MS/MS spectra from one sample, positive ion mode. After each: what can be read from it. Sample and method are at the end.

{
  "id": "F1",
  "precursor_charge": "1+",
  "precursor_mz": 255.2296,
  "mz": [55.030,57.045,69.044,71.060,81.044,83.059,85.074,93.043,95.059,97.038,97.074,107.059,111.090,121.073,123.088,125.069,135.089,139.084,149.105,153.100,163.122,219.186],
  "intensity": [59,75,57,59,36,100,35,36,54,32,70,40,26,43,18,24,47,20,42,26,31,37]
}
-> Composition C16H31O2+; not identified further. This scan alone may not settle the call. Some main peaks are unassigned, so the spectrum may be mixed. Eluted at 9.9 min.

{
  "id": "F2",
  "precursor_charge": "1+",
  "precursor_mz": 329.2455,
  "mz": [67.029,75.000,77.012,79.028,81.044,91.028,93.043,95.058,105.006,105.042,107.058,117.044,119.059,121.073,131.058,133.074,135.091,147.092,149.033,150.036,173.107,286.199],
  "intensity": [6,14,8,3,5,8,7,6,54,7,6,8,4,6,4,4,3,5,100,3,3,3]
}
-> Composition C22H33O2+; not identified further. This scan alone may not settle the call. Some main peaks are unassigned, so the spectrum may be mixed. Eluted at 9.9 min.

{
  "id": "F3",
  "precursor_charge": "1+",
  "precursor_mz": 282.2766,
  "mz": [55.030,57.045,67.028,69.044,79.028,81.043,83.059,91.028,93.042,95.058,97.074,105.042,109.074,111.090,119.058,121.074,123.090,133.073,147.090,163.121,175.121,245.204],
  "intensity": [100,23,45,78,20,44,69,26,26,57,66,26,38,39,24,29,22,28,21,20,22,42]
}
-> Tentative composition C18H36NO+. Some main peaks are unassigned, so the spectrum may be mixed. Eluted at 10.0 min.

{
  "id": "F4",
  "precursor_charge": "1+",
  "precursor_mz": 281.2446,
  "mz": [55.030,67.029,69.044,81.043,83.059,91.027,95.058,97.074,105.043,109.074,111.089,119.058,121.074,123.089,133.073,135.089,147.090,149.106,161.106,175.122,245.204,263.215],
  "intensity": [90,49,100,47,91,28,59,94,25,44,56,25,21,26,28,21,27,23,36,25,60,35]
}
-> Tentative composition C18H33O2+. This scan alone may not settle the call. Some main peaks are unassigned, so the spectrum may be mixed. Eluted at 10.0 min.

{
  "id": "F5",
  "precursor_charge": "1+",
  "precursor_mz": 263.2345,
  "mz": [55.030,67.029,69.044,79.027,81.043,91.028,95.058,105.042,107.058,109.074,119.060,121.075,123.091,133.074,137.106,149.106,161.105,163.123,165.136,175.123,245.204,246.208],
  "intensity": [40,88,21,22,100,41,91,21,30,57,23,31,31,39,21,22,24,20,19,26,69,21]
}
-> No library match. Formula: undetermined. Eluted at 10.1 min.

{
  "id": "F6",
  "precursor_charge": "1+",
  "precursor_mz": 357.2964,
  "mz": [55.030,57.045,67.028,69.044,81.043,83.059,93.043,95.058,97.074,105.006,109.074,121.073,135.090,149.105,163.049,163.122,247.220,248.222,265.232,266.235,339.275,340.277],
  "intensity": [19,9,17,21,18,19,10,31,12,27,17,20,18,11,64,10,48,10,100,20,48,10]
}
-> Tentative composition C21H41O4+. This scan alone may not settle the call. Some main peaks are unassigned, so the spectrum may be mixed. Eluted at 10.2 min.

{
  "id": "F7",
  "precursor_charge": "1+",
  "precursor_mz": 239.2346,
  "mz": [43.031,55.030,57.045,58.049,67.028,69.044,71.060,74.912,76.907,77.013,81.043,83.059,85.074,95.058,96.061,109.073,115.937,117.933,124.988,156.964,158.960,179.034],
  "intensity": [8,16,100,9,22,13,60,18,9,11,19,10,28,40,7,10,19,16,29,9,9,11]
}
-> Tentative composition C16H31O+. This scan alone may not settle the call. Some main peaks are unassigned, so the spectrum may be mixed. Eluted at 10.5 min.

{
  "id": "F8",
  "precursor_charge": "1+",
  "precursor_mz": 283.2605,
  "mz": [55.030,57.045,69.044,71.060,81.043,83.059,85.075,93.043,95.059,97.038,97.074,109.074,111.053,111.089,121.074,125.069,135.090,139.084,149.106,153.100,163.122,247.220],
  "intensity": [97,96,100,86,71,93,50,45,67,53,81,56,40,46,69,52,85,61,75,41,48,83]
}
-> Tentative composition C18H35O2+. Some main peaks are unassigned, so the spectrum may be mixed. Eluted at 10.5 min.

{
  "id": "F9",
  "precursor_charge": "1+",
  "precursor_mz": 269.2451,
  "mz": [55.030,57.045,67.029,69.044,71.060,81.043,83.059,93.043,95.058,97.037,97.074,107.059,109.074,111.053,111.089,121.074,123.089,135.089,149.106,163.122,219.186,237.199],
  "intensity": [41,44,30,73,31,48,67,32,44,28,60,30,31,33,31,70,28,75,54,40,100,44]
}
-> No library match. Formula: undetermined. Eluted at 10.9 min.

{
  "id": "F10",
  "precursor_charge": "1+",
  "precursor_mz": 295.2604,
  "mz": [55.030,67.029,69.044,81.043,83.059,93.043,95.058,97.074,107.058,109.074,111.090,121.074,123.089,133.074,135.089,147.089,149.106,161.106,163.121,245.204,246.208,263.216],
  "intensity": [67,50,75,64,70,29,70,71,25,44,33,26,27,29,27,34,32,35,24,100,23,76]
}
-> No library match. Formula: undetermined. Eluted at 11.0 min.

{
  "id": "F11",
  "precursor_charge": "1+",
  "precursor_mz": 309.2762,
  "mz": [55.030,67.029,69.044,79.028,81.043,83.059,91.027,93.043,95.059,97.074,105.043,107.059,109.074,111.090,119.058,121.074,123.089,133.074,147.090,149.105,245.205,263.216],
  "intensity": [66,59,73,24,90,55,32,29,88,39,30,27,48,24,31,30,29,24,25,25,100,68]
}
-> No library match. Formula: undetermined. Eluted at 11.2 min.

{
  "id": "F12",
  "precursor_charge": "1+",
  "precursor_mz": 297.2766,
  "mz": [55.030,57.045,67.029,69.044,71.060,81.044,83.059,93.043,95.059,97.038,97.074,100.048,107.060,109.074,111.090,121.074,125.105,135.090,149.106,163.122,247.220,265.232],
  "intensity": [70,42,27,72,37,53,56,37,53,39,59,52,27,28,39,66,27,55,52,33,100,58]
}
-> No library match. Formula: undetermined. Eluted at 11.3 min.

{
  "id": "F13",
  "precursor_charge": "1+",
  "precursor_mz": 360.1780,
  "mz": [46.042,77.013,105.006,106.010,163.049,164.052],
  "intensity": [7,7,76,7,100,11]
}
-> Tentative composition C20H26NO5+. This scan alone may not settle the call. Eluted at 11.6 min.

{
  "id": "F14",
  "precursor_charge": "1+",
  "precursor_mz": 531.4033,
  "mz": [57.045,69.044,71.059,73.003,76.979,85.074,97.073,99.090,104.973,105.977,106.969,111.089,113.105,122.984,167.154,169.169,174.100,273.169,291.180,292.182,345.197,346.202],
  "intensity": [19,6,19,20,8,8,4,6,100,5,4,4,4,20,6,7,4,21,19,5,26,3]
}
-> Composition C30H59O5S+; not identified further. This scan alone may not settle the call. Some main peaks are unassigned, so the spectrum may be mixed. Eluted at 11.8 min.

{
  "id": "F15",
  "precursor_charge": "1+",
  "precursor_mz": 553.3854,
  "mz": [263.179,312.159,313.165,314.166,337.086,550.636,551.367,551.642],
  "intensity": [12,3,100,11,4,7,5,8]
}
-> Tentative composition C30H58NaO5S+. This scan alone may not settle the call. Eluted at 11.9 min.

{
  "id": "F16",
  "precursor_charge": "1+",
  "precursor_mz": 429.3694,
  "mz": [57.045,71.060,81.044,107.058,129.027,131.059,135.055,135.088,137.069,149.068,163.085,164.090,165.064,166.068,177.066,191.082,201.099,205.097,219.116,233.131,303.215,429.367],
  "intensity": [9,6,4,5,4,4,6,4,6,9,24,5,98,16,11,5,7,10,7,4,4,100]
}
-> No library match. Formula: undetermined. Eluted at 12.0 min.

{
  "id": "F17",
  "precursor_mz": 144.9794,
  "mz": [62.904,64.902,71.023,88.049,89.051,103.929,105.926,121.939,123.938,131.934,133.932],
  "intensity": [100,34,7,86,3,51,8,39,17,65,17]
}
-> Reads as inorganic or metal-containing ion. Eluted at 12.0 min.

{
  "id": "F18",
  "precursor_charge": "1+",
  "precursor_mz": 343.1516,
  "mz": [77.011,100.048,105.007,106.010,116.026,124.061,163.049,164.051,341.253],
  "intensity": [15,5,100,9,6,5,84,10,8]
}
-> Composition C20H23O5+; not identified further. This scan alone may not settle the call. Some main peaks are unassigned, so the spectrum may be mixed. Eluted at 12.1 min.

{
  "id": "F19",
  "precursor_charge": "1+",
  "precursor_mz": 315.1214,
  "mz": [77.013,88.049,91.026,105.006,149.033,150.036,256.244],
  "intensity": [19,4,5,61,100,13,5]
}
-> Tentative composition C18H19O5+. This scan alone may not settle the call. Some main peaks are unassigned, so the spectrum may be mixed. Eluted at 12.1 min.

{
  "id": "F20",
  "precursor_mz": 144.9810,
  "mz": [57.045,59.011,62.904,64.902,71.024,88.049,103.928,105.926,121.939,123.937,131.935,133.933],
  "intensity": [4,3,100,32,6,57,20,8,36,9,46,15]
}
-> Reads as inorganic or metal-containing ion. Eluted at 12.3 min.

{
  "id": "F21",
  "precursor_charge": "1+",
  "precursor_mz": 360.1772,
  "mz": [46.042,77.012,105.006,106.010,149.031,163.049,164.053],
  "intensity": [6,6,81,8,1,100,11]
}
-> Tentative composition C20H26NO5+. This scan alone may not settle the call. Eluted at 12.4 min.

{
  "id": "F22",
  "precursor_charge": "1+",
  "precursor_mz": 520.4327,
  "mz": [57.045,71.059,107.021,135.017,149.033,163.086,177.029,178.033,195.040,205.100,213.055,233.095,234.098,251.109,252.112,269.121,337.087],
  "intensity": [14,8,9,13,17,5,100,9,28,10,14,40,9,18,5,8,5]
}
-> Composition C32H58NO4+; not identified further. This scan alone may not settle the call. Some main peaks are unassigned, so the spectrum may be mixed. Eluted at 12.4 min.

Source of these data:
Source: Mus musculus
Instrument: impact II
Run details: method: reversed-phase C18, positive mode, Impact II QTOF; material: brown adipose tissue
Project: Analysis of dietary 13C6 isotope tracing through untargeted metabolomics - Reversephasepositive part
Keywords: Kidney
Accession: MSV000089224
